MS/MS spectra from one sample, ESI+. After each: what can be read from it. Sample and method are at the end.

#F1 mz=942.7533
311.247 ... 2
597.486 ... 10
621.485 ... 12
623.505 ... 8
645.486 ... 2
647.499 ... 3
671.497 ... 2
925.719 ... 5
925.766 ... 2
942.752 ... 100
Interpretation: The ion is C61H100NO6+. Likely class: Glycerolipids. Observed at 9.9 min.
Fragment ions: 942.752 C61H100NO6+ precursor; 645.486 C43H65O4+; 623.505 C41H67O4+; 597.486 C39H65O4+

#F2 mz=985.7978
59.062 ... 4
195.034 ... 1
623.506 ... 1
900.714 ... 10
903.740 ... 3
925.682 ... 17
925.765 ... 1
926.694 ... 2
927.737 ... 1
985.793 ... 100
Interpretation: The ion is C63H105N2O6+. Another ion of the same compound would help confirm this. Observed at 10.1 min.

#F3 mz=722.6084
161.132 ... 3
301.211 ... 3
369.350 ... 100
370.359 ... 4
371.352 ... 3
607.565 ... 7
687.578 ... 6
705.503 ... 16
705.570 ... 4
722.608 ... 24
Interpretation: Probably CE 20:4;O2, C47H76O4, as [M+NH4]+. Observed at 8.8 min.
Fragment ions: 722.608 C47H80NO4+ precursor; 607.565 C39H75O4+; 369.350 C27H45+

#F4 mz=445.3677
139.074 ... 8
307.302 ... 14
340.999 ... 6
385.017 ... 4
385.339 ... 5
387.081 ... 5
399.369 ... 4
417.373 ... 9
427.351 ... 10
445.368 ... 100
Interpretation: Ion formula probably C29H49O3+. A better scan would help confirm this. Observed at 8.9 min.

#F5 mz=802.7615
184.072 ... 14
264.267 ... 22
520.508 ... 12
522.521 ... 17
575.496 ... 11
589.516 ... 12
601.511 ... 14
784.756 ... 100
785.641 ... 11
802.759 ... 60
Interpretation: Tentatively the lipid Cer 52:3;O3 (C52H99NO4, [M+H]+). Observed at 9.7 min.
Fragment ions: 802.759 C52H100NO4+ precursor; 784.756 C52H98NO3+ loss of H2O; 520.508 C34H66NO2+; 184.072 C9H12O4+•

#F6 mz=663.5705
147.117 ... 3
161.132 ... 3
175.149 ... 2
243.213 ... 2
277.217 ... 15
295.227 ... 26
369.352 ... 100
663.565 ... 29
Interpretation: Likely formula C45H74O3 ([M+H]+, ion C45H75O3+). Likely class: Steroids and steroid derivatives. Observed at 9.5 min.
Fragment ions: 663.565 C45H75O3+ precursor; 369.352 C27H45+; 295.227 C18H31O3+; 277.217 C18H29O2+
Ranked candidates for C45H74O3 [M+H]+: CCCCCc1oc(CCCCCCC(=O)OC2CCC3(C)C(=CCC4C3CCC3(C)C(C(C)CCCC(C)C)CCC43)C2)c(C)c1C 0.14; other 0.86

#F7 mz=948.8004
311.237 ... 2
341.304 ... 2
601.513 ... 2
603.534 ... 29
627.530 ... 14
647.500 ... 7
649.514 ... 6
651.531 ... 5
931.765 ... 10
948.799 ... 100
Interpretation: The ion is C61H106NO6+. A better scan would help confirm this. Observed at 10.4 min.

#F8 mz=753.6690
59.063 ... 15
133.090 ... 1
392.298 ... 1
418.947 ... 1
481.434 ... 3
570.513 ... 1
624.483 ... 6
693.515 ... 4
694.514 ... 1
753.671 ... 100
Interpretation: Ion formula probably C45H89N2O6+. Another ion of the same compound would help confirm this. Observed at 9.6 min.

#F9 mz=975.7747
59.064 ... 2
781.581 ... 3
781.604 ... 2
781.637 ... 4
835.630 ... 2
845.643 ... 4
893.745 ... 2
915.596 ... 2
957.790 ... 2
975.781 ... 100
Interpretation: Ion formula probably C61H103N2O7+. Another ion of the same compound would help confirm this. Observed at 9.6 min.

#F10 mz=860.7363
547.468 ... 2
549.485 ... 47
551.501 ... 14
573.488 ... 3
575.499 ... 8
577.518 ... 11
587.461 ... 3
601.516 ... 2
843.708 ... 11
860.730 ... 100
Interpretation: The ion is C53H98NO7+. A better scan would help confirm this. Observed at 9.8 min.

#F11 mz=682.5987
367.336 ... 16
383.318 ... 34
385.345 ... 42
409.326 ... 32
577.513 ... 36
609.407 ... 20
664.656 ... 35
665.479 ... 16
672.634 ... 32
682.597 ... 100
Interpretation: Ion formula probably C41H80NO6+. Observed at 9.0 min.

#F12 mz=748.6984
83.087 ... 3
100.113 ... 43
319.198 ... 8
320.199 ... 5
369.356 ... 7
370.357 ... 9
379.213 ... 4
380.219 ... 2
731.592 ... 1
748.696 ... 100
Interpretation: Ion formula probably C51H90NO2+. Observed at 10.8 min.

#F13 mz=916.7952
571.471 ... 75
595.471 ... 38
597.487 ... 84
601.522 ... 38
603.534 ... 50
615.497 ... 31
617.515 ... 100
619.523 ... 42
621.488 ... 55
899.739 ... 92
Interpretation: Likely formula C57H102O7 ([M+NH4]+, ion C57H106NO7+). Observed at 9.7 min.

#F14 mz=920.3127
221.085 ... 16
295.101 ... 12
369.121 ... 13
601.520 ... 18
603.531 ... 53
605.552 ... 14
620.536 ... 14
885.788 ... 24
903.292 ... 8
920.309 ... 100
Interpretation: Likely siloxane background ion. A better scan would help confirm this. Observed at 9.7 min.

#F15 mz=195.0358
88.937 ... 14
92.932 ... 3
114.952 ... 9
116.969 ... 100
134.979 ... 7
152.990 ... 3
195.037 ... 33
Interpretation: Likely inorganic or metal-containing ion. Observed at 9.1 min.

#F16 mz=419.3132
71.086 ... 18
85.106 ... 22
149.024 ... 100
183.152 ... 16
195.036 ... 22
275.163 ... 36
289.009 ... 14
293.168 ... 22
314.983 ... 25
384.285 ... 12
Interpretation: By mass alone: 71.086 C5H11+. Candidate ion formulas, none certain: C26H43O4+ (score 0.12, explains 34%). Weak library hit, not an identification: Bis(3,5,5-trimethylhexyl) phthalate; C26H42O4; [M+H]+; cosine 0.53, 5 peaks. Observed at 9.0 min.

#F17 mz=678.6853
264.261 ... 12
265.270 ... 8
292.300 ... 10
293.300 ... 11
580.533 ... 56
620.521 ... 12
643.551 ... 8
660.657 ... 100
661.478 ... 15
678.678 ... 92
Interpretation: Likely inorganic or metal-containing ion. A better scan would help confirm this. Observed at 8.9 min.

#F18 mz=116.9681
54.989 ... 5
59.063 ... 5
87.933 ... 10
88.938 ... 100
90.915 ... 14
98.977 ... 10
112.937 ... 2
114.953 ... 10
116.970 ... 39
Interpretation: Likely inorganic or metal-containing ion. Observed at 9.0 min.

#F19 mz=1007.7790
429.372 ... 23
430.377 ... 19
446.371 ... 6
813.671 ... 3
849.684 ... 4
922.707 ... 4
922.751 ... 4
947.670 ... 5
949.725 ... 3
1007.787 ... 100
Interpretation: Ion formula probably C65H103N2O6+. Another ion of the same compound would help confirm this. Observed at 9.8 min.
Fragment ions: 1007.787 C65H103N2O6+ precursor; 949.725 C63H97O6+ loss of C2H6N2; 922.707 C64H92NO3+ loss of CH11NO3

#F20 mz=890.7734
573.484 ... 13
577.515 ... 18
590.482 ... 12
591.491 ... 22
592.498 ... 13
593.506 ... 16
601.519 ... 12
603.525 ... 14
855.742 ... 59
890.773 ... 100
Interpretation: Precursor loses H2O + NH3 to 855.742. Observed at 9.4 min.

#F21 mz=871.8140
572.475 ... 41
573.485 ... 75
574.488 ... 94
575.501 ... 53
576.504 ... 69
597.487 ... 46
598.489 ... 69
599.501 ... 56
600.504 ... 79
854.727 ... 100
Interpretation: Ion formula probably C57H107O5+. A better scan would help confirm this. Some main peaks are unassigned, so the spectrum may be mixed. Observed at 10.1 min.

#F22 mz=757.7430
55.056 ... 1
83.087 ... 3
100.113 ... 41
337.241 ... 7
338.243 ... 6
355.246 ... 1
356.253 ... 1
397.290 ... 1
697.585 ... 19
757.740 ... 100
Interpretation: By mass alone: 100.113 C6H14N+, 83.087 C6H11+. Observed at 9.3 min.

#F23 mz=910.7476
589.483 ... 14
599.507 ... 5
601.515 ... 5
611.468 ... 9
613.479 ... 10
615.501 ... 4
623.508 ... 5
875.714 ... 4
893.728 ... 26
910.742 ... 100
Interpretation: Precursor loses H2O + NH3 to 875.714. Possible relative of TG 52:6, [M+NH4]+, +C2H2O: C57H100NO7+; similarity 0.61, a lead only. Observed at 9.1 min.

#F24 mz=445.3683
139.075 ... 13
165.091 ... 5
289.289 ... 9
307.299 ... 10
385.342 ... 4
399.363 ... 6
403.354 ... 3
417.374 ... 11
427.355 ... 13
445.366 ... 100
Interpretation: The ion is C29H49O3+. Observed at 10.2 min.
Fragment ions: 445.366 C29H49O3+ precursor; 417.374 C28H49O2+ loss of CO; 399.363 C28H47O+ loss of CH2O2; 307.299 C21H39O+; 289.289 C21H37+; 165.091 C10H13O2+

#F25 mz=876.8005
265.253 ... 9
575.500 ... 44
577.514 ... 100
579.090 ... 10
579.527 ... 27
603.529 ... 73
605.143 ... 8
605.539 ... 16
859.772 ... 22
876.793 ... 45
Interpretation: Ion formula probably C55H106NO6+. Another ion of the same compound would help confirm this. Observed at 10.7 min.

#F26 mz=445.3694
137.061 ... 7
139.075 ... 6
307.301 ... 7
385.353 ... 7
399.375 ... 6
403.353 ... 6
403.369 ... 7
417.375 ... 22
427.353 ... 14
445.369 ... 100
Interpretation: The ion is C29H49O3+. A better scan would help confirm this. Observed at 9.2 min.

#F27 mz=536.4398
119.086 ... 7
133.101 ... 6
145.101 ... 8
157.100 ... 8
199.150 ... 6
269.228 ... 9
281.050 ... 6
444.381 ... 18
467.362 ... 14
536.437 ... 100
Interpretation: By mass alone: 145.101 C11H13+, 133.101 C10H13+, 119.086 C9H11+. Observed at 9.6 min.

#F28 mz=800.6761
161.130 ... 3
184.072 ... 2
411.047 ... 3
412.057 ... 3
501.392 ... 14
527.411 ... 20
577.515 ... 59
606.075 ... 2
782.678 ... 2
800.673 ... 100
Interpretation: Ion formula probably C48H91NNaO6+. Another ion of the same compound would help confirm this. Observed at 9.7 min.
Fragment ions: 800.673 C48H91NNaO6+ precursor; 577.515 C35H70NaO4+; 527.411 C32H56NaO4+; 501.392 C30H54NaO4+

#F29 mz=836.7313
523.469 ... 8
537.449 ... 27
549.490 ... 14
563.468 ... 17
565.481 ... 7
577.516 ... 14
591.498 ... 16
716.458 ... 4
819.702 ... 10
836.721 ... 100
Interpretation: Likely formula C51H94O7 ([M+NH4]+, ion C51H98NO7+). Likely class: Glycerolipids. Observed at 9.2 min.
Fragment ions: 591.498 C37H67O5+; 565.481 C35H65O5+; 563.468 C35H63O5+; 549.490 C35H65O4+; 537.449 C33H61O5+

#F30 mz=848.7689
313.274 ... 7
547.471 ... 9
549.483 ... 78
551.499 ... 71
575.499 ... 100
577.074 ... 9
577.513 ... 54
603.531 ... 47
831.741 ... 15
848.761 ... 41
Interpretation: Ion formula probably C53H102NO6+. Another ion of the same compound would help confirm this. Observed at 10.4 min.

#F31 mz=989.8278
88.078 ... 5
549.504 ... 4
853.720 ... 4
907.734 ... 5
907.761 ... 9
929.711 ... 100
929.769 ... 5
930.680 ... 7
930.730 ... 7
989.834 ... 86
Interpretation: Ion formula probably C63H109N2O6+. Another ion of the same compound would help confirm this. Some main peaks are unassigned, so the spectrum may be mixed. Observed at 10.4 min.

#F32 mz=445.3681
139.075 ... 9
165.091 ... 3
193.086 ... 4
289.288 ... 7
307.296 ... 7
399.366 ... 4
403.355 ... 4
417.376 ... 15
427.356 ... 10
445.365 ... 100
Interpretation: Precursor loses CO to 417.376. Observed at 9.7 min.

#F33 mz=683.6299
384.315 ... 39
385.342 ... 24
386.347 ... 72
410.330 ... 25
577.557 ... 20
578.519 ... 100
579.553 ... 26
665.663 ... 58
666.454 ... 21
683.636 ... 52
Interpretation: Not annotated. Observed at 9.0 min.

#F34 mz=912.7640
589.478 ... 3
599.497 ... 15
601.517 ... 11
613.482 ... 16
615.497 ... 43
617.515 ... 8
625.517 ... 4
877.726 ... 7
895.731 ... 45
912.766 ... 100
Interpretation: The ion is C57H102NO7+. Likely class: Glycerolipids. Observed at 9.2 min.
Fragment ions: 912.766 C57H102NO7+ precursor; 877.726 C57H97O6+ loss of H2O + NH3; 625.517 C41H69O4+; 617.515 C39H69O5+; 615.497 C39H67O5+; 613.482 C39H65O5+; 601.517 C39H69O4+

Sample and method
Source: Homo sapiens
Clinical group: treatment-resistant depression
Treatment: electroconvulsive therapy
Material: blood plasma
Time: about 3 weeks, before tenth ECT
Method: QTOF positive mode
Data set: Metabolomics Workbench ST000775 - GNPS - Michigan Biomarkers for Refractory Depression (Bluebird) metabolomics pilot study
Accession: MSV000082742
